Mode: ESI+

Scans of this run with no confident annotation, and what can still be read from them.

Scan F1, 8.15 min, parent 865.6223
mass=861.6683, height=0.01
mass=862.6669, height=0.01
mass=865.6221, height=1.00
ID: Best ion formula, uncertain: C44H90NaO14+. Another ion of the same compound would help confirm this.

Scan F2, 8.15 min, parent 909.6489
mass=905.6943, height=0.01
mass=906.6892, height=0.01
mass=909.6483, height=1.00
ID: Best ion formula, uncertain: C46H94NaO15+. Another ion of the same compound would help confirm this.

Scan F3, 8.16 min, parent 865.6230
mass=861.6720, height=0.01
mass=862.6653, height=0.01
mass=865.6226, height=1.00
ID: Best ion formula, uncertain: C44H90NaO14+. Another ion of the same compound would help confirm this.

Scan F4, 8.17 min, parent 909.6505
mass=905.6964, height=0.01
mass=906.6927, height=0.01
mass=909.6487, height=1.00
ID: Best ion formula, uncertain: C46H94NaO15+. Another ion of the same compound would help confirm this.

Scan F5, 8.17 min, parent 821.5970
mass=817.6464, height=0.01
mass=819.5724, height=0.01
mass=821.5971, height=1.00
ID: Best ion formula, uncertain: C42H86NaO13+. Another ion of the same compound would help confirm this.

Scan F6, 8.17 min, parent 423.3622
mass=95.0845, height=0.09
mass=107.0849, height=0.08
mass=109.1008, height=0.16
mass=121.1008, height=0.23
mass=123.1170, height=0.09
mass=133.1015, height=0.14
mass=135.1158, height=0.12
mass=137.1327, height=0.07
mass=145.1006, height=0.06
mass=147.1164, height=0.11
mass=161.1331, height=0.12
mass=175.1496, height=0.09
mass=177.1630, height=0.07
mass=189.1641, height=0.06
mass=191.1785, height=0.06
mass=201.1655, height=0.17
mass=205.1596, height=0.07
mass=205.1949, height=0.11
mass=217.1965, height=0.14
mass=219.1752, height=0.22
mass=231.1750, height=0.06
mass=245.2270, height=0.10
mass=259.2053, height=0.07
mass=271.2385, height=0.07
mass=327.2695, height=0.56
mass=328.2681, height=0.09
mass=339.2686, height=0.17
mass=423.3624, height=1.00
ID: Ion C30H47O+, likely [M+H]+ of C30H46O; structure open. Confidence 0.84.
Peak assignments: 107.0849: C8H11+; 109.1008: C8H13+; 121.1008: C9H13+; 123.1170: C9H15+; 133.1015: C10H13+; 137.1327: C10H17+; 145.1006: C11H13+; 147.1164: C11H15+; 161.1331: C12H17+; 177.1630: C13H21+; 189.1641: C14H21+; 205.1596: C14H21O+; 205.1949: C15H25+; 219.1752: C15H23O+; 231.1750: C16H23O+; 245.2270: C18H29+; 259.2053: C18H27O+; 327.2695: C23H35O+ (C7H12 lost); 339.2686: C24H35O+ (C6H12 lost); 423.3624: precursor

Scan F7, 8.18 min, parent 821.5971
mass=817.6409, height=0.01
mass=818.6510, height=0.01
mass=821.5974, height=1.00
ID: Best ion formula, uncertain: C42H86NaO13+. Another ion of the same compound would help confirm this.

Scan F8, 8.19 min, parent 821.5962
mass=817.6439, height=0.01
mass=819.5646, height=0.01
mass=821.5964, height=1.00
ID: Best ion formula, uncertain: C42H86NaO13+. Another ion of the same compound would help confirm this.

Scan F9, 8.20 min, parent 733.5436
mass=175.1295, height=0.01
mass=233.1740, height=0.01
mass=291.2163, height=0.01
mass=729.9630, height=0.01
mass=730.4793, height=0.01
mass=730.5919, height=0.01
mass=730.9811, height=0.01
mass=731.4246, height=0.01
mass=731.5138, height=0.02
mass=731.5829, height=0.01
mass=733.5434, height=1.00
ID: Best ion formula, uncertain: C38H78NaO11+. Another ion of the same compound would help confirm this.

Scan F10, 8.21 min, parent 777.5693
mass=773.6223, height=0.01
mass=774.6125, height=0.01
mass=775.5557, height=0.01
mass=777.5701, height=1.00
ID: Composition C40H82NaO12+; not identified further. Another ion of the same compound would help confirm this.

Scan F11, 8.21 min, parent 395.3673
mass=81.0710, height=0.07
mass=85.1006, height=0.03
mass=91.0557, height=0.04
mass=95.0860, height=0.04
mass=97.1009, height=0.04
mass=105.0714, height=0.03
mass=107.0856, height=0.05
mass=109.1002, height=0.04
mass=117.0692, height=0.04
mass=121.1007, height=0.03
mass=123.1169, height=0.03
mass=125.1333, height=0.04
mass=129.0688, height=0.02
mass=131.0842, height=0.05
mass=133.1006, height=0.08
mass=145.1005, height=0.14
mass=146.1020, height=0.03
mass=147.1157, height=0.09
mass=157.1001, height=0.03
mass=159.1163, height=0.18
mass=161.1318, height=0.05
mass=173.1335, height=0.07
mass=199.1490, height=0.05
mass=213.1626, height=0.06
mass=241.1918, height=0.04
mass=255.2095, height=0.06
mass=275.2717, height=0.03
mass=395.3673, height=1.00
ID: Best ion formula, uncertain: C29H47+. Class: Steroids and steroid derivatives. Confidence 0.88.
Possible structures (probability): 19% Ikshusterol, CCC(CCC(C)C1CCC2C3C(O)C=C4CC(O)CCC4(C)C3CCC12C)C(C)C as [M+H-2H2O]+; 4% Stigmast-4-ene-3,6-diol, CCC(CCC(C)C1CCC2C3CC(O)C4=CC(O)CCC4(C)C3CCC12C)C(C)C as [M+H-2H2O]+; 4% CCC(CCC(C)C1CCC2C3C=CC4=CC=CCC4(C)C3CCC12C)C(C)C as [M+H]+; 73% something else
Peak assignments: 85.1006: C6H13+; 95.0860: C7H11+; 97.1009: C7H13+; 107.0856: C8H11+; 117.0692: C9H9+; 121.1007: C9H13+; 123.1169: C9H15+; 125.1333: C9H17+; 133.1006: C10H13+; 145.1005: C11H13+; 159.1163: C12H15+; 161.1318: C12H17+; 173.1335: C13H17+; 199.1490: C15H19+; 395.3673: precursor

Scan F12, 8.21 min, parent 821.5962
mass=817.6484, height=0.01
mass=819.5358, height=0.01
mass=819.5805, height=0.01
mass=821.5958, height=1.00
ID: Best ion formula, uncertain: C42H86NaO13+. Another ion of the same compound would help confirm this.

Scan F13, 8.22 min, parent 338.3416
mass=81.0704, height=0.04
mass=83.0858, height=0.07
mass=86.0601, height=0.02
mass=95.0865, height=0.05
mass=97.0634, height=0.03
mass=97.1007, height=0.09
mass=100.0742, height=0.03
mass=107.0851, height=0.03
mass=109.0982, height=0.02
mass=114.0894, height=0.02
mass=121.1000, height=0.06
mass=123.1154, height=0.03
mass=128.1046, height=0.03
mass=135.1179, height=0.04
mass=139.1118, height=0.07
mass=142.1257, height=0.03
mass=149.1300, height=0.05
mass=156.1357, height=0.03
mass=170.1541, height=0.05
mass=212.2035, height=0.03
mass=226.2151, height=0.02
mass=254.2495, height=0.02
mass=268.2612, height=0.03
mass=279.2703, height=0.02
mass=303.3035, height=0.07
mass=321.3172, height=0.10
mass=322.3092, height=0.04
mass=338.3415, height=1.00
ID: Composition C22H44NO+; not identified further.

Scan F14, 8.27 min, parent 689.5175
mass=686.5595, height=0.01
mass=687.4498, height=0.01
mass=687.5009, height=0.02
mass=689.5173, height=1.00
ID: Best ion formula, uncertain: C36H74NaO10+. Another ion of the same compound would help confirm this.

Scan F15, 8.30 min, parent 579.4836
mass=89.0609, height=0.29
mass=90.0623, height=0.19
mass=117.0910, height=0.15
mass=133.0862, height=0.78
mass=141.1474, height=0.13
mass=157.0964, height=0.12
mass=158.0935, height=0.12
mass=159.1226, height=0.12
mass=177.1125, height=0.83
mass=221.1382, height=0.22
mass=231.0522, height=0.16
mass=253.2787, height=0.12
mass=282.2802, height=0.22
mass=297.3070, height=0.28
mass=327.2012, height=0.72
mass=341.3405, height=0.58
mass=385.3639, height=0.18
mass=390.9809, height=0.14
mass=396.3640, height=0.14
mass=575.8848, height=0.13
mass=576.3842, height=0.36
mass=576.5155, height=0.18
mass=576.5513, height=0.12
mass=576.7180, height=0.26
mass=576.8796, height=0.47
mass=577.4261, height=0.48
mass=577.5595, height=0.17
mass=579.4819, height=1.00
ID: Best ion formula, uncertain: C32H67O8+.

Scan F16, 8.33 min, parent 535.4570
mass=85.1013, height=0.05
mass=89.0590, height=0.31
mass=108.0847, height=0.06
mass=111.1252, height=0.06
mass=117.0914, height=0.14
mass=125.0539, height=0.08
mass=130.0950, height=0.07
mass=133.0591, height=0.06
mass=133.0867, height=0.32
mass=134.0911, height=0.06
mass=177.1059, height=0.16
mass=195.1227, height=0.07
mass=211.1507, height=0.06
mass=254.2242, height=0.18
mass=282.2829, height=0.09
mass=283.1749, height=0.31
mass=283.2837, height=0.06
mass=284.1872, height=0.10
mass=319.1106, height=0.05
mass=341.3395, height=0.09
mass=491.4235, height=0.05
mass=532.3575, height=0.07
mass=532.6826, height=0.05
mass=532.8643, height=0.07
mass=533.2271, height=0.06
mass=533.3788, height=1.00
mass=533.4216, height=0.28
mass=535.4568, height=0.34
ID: Best ion formula, uncertain: C30H63O7+.

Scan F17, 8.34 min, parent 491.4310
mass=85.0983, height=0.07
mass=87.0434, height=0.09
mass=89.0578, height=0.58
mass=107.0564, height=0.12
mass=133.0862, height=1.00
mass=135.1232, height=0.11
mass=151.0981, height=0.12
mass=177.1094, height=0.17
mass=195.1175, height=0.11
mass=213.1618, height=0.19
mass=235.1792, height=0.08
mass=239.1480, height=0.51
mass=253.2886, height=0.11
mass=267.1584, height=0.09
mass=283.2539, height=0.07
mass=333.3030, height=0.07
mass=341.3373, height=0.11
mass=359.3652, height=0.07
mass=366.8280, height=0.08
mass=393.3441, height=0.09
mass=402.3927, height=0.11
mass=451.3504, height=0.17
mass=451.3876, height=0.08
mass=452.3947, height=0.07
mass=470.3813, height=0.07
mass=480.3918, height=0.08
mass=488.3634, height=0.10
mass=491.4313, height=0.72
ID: Ion C28H59O6+, likely [M+H]+ of C28H58O6; structure open.

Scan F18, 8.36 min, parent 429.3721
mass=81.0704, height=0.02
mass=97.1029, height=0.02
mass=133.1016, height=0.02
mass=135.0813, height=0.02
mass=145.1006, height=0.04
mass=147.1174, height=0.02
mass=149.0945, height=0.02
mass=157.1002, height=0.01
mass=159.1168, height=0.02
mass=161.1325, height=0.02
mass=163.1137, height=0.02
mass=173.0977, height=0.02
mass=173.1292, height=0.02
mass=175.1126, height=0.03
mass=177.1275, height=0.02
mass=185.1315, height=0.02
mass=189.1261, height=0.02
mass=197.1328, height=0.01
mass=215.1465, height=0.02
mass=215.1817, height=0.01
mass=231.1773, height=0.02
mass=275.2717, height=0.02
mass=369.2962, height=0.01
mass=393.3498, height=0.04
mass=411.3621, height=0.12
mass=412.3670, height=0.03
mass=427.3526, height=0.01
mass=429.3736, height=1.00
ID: Composition C29H49O2+; not identified further.

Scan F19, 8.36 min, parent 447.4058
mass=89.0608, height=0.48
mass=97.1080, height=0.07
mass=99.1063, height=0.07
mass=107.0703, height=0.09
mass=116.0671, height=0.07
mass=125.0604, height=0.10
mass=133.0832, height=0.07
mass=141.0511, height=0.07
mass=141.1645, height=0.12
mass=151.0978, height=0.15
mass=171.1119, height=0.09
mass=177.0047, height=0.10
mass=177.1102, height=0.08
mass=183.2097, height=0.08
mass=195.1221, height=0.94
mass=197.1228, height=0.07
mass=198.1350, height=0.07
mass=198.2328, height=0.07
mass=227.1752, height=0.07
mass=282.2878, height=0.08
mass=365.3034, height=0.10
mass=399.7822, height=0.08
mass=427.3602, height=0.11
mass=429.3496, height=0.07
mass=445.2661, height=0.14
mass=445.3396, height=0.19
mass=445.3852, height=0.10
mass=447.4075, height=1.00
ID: By mass alone: 151.0978 C7H11N4+, 141.1645 C10H21+, 125.0604 C7H9O2+, 107.0703 C4H11O3+.
